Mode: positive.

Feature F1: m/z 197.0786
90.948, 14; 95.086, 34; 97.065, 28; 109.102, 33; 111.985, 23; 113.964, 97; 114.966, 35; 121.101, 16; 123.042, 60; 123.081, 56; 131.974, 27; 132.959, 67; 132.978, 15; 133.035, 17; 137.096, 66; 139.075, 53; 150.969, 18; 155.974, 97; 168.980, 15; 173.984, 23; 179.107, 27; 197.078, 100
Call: Ion formula C8H14NaO4+; adduct and structure open. This scan alone may not settle the call. Some main peaks are unassigned, so the spectrum may be mixed. Observed at 0.3 min.

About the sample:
Acquired on: Q Exactive
Study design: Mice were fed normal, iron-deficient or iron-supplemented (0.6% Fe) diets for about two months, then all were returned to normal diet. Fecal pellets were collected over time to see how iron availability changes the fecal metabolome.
Run type: blank
Method: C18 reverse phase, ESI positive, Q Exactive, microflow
Project: 09182020 Mouse diet study microflow
